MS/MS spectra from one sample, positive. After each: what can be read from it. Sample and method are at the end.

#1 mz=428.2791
91.0546: 221 <C7H7+>
98.0963: 131 <C6H12N+>
105.0688: 307 <C8H9+>
119.0846: 245 <C9H11+>
121.1012: 120 <C9H13+>
123.0806: 156
126.0907: 415 <C7H12NO+>
133.1004: 136 <C10H13+>
137.0589: 127 <C8H9O2+>
138.0179: 169 <C6H4NO3+>
147.1158: 170 <C11H15+>
161.1328: 999 <C12H17+>
162.1351: 167
168.1002: 482
189.1279: 281
191.1788: 115 <C14H23+>
194.0811: 400 <C10H12NO3+>
194.1164: 364 <C11H16NO2+>
196.0965: 509 <C10H14NO3+>
210.1114: 220 <C11H16NO3+>
212.0921: 205
214.1088: 262
Result: C26H38NO4+; most likely C26H37NO4 as [M+H]+. No structure assigned. Confidence 0.72. Observed at 354 s.

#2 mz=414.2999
97.0643: 61 <C6H9O+>
119.0845: 81 <C9H11+>
140.0328: 107 <C6H6NO3+>
145.1008: 91 <C11H13+>
147.1170: 65 <C11H15+>
149.1312: 66 <C11H17+>
170.1170: 237 <C9H16NO2+>
171.1180: 59
182.1177: 93 <C10H16NO2+>
187.1467: 104 <C14H19+>
196.0968: 632 <C10H14NO3+>
196.1324: 99 <C11H18NO2+>
197.0994: 74
201.1643: 68
203.1788: 71 <C15H23+>
210.1479: 52 <C12H20NO2+>
214.1069: 999
215.1099: 113
227.1791: 76 <C17H23+ loss of C9H17NO3>
340.2269: 64 <C22H30NO2+ loss of C4H10O>
396.2894: 152 <C26H38NO2+ loss of H2O>
414.3017: 73 <C26H40NO3+ (precursor)>
Result: C26H40NO3+; most likely C26H39NO3 as [M+H]+. No structure assigned. Confidence 0.97. Observed at 401 s.
Candidates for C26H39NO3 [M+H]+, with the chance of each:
CC=C(C)C1C=CC2CC(C)CC(C)C2C1C(O)=C1C(=O)C(C(C)CC)N(C)C1=O 0.28
Trichobotrysin E, CC=C(C)C1C(C)=CC2CCCC(C)C2C1C(O)=C1C(=O)C(C(C)CC)N(C)C1=O 0.17
something else 0.55

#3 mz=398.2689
83.0484: 36
109.1000: 34
123.0425: 53
140.0328: 105 <C6H6NO3+>
143.0851: 77 <C11H11+>
145.1003: 37
154.0851: 41 <C8H12NO2+>
156.1016: 74 <C8H14NO2+>
157.1005: 38
168.1011: 520 <C9H14NO2+>
169.1040: 48
182.0807: 756 <C9H12NO3+>
182.1178: 57 <C10H16NO2+>
183.0840: 69
200.0914: 999
201.0954: 83
210.1484: 62 <C12H20NO2+ loss of C13H16O>
213.1630: 77 <C16H21+ loss of C9H15NO3>
225.1645: 54
231.1750: 63
380.2581: 73 <C25H34NO2+ loss of H2O>
398.2701: 87 <C25H36NO3+ (precursor)>
Result: Ion formula probably C25H36NO3+. Confidence 0.59. Observed at 359 s.
Candidates, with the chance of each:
CC1CC(C)C2C(C=CC(C3(C)OC3C)C2C(=O)C2=C(O)C(C(C)C)N(C)C2=O)C1 as [M+H-H2O]+ 0.14
CC=C(C)C1C(C)=CC2C=CCC(C)C2C1C(O)=C1C(=O)C(C(C)C)N(C)C1=O as [M+H]+ (in silico) 0.04
something else 0.82

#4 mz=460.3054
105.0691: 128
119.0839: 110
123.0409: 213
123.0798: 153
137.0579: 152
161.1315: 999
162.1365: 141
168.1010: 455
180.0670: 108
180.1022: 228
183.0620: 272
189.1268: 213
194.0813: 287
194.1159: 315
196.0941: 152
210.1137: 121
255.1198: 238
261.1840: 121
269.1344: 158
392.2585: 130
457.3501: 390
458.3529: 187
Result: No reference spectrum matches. No formula scored well. Small ions: 161.1315 C12H17+, 105.0691 C8H9+. Observed at 385 s.

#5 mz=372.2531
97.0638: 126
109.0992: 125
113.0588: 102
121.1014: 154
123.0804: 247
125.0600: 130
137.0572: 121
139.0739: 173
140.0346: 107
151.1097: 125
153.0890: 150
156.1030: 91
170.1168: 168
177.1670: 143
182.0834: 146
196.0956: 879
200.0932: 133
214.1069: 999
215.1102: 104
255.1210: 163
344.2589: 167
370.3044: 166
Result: Ion formula probably C23H34NO3+. Much of the strong signal is not assigned to this ion. Observed at 362 s.

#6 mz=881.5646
218.0782: 50 <C10H13NNaO3+>
236.0884: 88 <C10H15NNaO4+>
408.2498: 70 <C24H35NNaO3+>
412.2848: 33
434.2662: 257
435.2707: 74
452.2764: 999
453.2798: 264
454.2817: 38
472.2632: 210
473.2669: 61
526.3098: 64 <C29H45NNaO6+>
739.4254: 77 <C43H60N2NaO7+ loss of C9H18O>
740.4292: 34
811.4818: 355 <C47H68N2NaO8+ loss of C5H10>
812.4868: 171
813.4878: 64
829.4908: 82
830.5010: 37
865.5316: 36
Result: [2M+Na]+ of C26H39NO4; best candidate, uncertain: CCC(C)c1c(O)c(C(=O)C2C3C(C)CC(C)CC3C=CC2C2(C)OC2C)c(O)n1C. Another ion of the same compound would help confirm this. Confidence 0.55. Observed at 372 s.

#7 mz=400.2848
95.0856: 288 <C7H11+>
97.0630: 197
105.0687: 239 <C8H9+>
109.1003: 362 <C8H13+>
119.0850: 314 <C9H11+>
123.0413: 189
123.0794: 251
133.1000: 321 <C10H13+>
145.1007: 344 <C11H13+>
147.1148: 238
149.1318: 223 <C11H17+>
153.0905: 209 <C9H13O2+>
156.1013: 528 <C8H14NO2+>
168.1024: 351
182.0807: 818 <C9H12NO3+>
182.1182: 200
198.1116: 403 <C10H16NO3+>
200.0910: 999
201.1626: 209 <C15H21+ loss of C10H17NO3>
203.1791: 574 <C15H23+ loss of C10H15NO3>
312.1944: 267 <C20H26NO2+ loss of C5H12O>
382.2768: 338
Result: C25H38NO3+; most likely C25H37NO3 as [M+H]+. No structure assigned. Confidence 0.87. Observed at 376 s.
Candidates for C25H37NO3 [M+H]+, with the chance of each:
CC=C(C)C1C(C)=CC2CCCC(C)C2C1C(=O)C1=C(O)C(C(C)C)N(C)C1=O 0.30
CC=C(C)C1C(C)=CC2CCCC(C)C2C1C(O)=C1C(=O)NC(C(C)CC)C1=O (in silico) 0.04
something else 0.66

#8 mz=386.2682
97.0643: 48 <C6H9O+>
119.0846: 70 <C9H11+>
140.0332: 106 <C6H6NO3+>
145.0994: 66
170.1169: 321 <C9H16NO2+>
171.1193: 36
173.1314: 296 <C13H17+>
174.1343: 35
175.1472: 67 <C13H19+>
182.1162: 98 <C10H16NO2+>
189.1637: 63 <C14H21+ loss of C10H15NO3>
191.1782: 88 <C14H23+ loss of C10H13NO3>
196.0965: 649 <C10H14NO3+ loss of C14H22>
196.1326: 139 <C11H18NO2+ loss of C13H18O>
197.0989: 92
199.1472: 73 <C15H19+ loss of C9H17NO3>
214.1067: 999
215.1102: 106
311.1870: 91
368.2578: 236 <C24H34NO2+ loss of H2O>
369.2610: 66
386.2690: 118 <C24H36NO3+ (precursor)>
Result: C24H36NO3+; most likely C24H35NO3 as [M+H]+. No structure assigned. Confidence 0.90. Observed at 372 s.

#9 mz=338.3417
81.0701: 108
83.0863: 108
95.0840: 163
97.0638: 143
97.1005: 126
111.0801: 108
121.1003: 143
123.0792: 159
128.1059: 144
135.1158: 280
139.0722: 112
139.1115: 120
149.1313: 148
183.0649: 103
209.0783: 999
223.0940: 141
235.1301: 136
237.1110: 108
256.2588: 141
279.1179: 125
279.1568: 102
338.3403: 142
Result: Ion formula probably C22H44NO+. This spectrum alone may not be enough to confirm it. Observed at 454 s.

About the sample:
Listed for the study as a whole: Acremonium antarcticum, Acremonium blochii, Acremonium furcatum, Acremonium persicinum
Mass spectrometer: impact HD
Preparation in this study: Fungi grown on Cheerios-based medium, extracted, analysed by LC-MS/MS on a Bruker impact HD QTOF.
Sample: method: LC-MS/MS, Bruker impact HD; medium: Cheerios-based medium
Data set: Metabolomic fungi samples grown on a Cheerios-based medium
Tags: Metabolomic, fungi, Microbes, Cheerios
